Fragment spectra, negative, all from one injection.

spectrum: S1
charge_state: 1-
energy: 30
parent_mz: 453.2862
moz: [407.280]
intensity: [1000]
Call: Composition C25H41O7-; not identified further. Class: Steroids and steroid derivatives. A better scan would help confirm this. It comes off at 72 s.
Assigned peaks: m/z 407.280 C24H39O5- (loss of CH2O2)

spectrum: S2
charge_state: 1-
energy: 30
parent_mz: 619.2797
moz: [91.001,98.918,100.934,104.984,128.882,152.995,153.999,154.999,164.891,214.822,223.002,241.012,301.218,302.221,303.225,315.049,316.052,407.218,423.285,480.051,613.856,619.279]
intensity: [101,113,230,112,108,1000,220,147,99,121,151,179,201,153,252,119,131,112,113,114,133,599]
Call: A weak lead: LPI 20:5, C29H47O12P, [M-H]-. The selected precursor is its M+2 isotope peak. It comes off at 77 s.

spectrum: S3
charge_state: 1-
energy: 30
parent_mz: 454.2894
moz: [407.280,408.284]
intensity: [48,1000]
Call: Composition C25H41O7-; not identified further. The selected precursor is its M+1 isotope peak. It comes off at 73 s.

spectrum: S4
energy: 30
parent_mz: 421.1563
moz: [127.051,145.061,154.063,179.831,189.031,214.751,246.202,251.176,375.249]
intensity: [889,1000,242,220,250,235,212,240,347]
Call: No annotation. It comes off at 76 s.

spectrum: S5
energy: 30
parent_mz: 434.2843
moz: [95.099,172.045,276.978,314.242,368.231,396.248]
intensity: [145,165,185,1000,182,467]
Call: Composition C22H41O8-; not identified further. The selected precursor is its M+1 isotope peak. It comes off at 70 s.

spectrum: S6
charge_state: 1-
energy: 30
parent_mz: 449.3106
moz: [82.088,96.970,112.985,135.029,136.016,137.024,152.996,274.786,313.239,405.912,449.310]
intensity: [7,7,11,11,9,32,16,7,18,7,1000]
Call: Best ion formula, uncertain: C26H42NO5-. The selected precursor is its M+1 isotope peak. It comes off at 72 s.

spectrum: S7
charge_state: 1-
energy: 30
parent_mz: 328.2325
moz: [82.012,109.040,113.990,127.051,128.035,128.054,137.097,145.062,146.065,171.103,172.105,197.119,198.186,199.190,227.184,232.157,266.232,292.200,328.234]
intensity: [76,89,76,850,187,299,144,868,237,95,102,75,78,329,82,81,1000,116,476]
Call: Composition C17H31N2O4-; not identified further. The selected precursor is its M+1 isotope peak. It comes off at 76 s.

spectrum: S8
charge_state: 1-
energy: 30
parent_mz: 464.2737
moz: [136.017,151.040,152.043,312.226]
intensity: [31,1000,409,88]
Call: Ion C26H39O7-, likely [M-H]- of C26H40O7; structure open. The selected precursor is its M+1 isotope peak. It comes off at 74 s.

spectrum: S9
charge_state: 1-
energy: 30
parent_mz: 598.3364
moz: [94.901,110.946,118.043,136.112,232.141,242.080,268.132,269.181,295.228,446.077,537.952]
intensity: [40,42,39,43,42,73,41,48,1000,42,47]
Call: Best ion formula, uncertain: C27H53NO11P-. This ion alone may not settle the call. It comes off at 77 s.
Assigned peaks: m/z 242.080 C7H17NO6P- | m/z 268.132 C10H23NO5P- | m/z 295.228 C18H31O3-

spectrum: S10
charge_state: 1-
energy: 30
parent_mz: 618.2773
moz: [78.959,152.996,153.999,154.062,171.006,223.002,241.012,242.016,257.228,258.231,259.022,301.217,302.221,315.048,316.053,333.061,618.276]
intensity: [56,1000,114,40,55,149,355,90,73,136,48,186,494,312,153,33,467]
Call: Composition C29H46O12P-; not identified further. Class: Glycerophospholipids. The selected precursor is its M+1 isotope peak. It comes off at 74 s.

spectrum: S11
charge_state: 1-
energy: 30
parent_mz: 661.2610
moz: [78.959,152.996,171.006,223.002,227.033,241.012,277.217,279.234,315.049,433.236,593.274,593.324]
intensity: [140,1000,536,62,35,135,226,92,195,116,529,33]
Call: Likely the lipid LPI 18:3 (C27H47O12P, [M-H+HCOONa]-). This ion alone may not settle the call. The spectrum may be mixed. It comes off at 77 s.
Assigned peaks: m/z 78.959 O3P- | m/z 277.217 C18H29O2- | m/z 279.234 C18H31O2-

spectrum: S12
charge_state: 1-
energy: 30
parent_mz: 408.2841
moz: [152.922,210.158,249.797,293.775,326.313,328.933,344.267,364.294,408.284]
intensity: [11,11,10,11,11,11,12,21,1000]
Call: Composition C24H39O5-; not identified further. The selected precursor is its M+1 isotope peak. It comes off at 75 s.

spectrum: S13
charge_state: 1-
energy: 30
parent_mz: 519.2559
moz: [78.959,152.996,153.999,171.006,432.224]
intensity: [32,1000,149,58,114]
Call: Likely the lipid LPS 18:3 (C24H42NO9P, [M-H]-). The selected precursor is its M+1 isotope peak. It comes off at 76 s.

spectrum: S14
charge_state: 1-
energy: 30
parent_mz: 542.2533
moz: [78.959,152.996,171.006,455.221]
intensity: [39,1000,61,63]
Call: A weak lead: LPS 20:5, C26H42NO9P, [M-H]-. It comes off at 75 s.
Assigned peaks: m/z 152.996 C3H6O5P- | m/z 171.006 C3H8O6P- | m/z 455.221 C23H36O7P- (loss of C3H5NO2)

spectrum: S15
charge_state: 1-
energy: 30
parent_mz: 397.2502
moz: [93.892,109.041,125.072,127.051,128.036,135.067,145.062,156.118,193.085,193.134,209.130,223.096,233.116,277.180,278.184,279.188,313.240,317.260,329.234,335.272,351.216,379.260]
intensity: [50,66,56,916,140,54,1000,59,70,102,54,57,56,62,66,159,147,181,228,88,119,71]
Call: Tentative formulas, best first: C24H33N2O3- (score 0.65, explains 71%). Top candidate: [M-H]- of C24H34N2O3. Assuming C24H33N2O3-: main product ions: 279.188 C19H23N2-, 277.180 C17H25O3-, 209.130 C11H17N2O2-, 193.134 C11H17N2O-, 145.062 C5H9N2O3-, 128.036 C5H6NO3-, 127.051 C5H7N2O2-, 125.072 C6H9N2O-, 109.041 C5H5N2O-. The spectrum may be mixed. It comes off at 70 s.

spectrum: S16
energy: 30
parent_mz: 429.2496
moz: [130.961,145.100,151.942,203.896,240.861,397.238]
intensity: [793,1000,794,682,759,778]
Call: Best ion formula, uncertain: C22H37O8-. A better scan would help confirm this. Some main peaks are unassigned, so the spectrum may be mixed. It comes off at 70 s.

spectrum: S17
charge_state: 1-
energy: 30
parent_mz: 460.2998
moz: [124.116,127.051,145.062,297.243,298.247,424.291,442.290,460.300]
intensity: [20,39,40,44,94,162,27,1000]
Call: Composition C24H43O8-; not identified further. The selected precursor is its M+1 isotope peak. It comes off at 77 s.

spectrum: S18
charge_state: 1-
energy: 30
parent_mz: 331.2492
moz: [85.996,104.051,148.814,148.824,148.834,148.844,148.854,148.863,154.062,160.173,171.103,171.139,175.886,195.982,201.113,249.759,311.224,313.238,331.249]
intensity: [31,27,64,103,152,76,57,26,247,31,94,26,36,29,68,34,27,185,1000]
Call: Composition C18H35O5-; not identified further. A better scan would help confirm this. It comes off at 76 s.

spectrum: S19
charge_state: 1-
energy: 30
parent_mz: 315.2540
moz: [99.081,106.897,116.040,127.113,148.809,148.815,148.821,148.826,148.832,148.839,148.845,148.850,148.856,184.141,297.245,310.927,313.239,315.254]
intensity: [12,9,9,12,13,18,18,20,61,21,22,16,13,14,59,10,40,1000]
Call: Composition C18H35O4-; not identified further. It comes off at 74 s.

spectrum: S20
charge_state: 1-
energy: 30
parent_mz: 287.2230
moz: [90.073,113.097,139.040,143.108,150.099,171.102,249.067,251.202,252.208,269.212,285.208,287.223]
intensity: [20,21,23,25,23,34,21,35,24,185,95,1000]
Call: [M-H]- of C16H32O4; a weak lead is 9,10-Dihydroxyhexadecanoic acid, CCCCCCC(O)C(O)CCCCCCCC(=O)O or something close to it. Class: Fatty Acyls. It comes off at 72 s.
Possible structures for C16H32O4 [M-H]- (probability): 9,10-Dihydroxyhexadecanoic acid, CCCCCCC(O)C(O)CCCCCCCC(=O)O: 24% | 9,16-dihydroxy-palmitic acid, O=C(O)CCCCCCCC(O)CCCCCCCO: 12% | CCCCCC(O)CC(O)CCCCCCCC(=O)O (in silico): 4% | 10,16-dihydroxyhexadecanoic acid, O=C(O)CCCCCCCCC(O)CCCCCCO: 3% | 8,16-dihydroxyhexadecanoic acid, O=C(O)CCCCCCC(O)CCCCCCCCO: 3% | other: 54%
Assigned peaks: m/z 113.097 C7H13O- | m/z 143.108 C8H15O2- | m/z 171.102 C9H15O3- | m/z 251.202 C16H27O2- (loss of 2 H2O) | m/z 269.212 C16H29O3- (loss of H2O) | m/z 287.223 C16H31O4- (precursor)

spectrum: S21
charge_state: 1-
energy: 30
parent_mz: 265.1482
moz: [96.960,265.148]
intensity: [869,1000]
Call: Ion C12H25O4S-, likely [M-H]- of C12H26O4S; structure open. Class: Organic sulfuric acids and derivatives. A better scan would help confirm this. It comes off at 75 s.
Possible structures for C12H26O4S [M-H]- (probability): Dodecyl sulfate, CCCCCCCCCCCCOS(=O)(=O)O: 30% | dodecan-5-yl hydrogen sulfate, CCCCCCCC(CCCC)OS(=O)(=O)O: 4% | 2-butyloctyl hydrogen sulfate, CCCCCCC(CCCC)COS(=O)(=O)O: 4% | dodecan-4-yl hydrogen sulfate, CCCCCCCCC(CCC)OS(=O)(=O)O: 3% | other: 59%
Assigned peaks: m/z 96.960 HO4S- | m/z 265.148 C12H25O4S- (precursor)

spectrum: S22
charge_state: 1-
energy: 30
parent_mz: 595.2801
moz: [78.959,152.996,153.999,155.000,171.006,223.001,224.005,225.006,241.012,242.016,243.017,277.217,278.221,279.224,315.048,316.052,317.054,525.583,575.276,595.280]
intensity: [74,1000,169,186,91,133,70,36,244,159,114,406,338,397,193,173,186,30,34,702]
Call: Likely the lipid LPI 18:3 (C27H47O12P, [M-H]-). The selected precursor is its M+2 isotope peak. It comes off at 76 s.

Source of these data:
Organism or sample type: Helicoverpa armigera
Acquired on: Thermo Fusion Tribrid Orbitrap
Preparation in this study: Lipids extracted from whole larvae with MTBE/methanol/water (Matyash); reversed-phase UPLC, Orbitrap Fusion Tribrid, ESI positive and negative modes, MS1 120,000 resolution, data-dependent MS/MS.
Medium: artificial diet
Method: negative mode
Treatment: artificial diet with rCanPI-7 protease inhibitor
Material: whole larvae
Time: late response (48 h)
Study: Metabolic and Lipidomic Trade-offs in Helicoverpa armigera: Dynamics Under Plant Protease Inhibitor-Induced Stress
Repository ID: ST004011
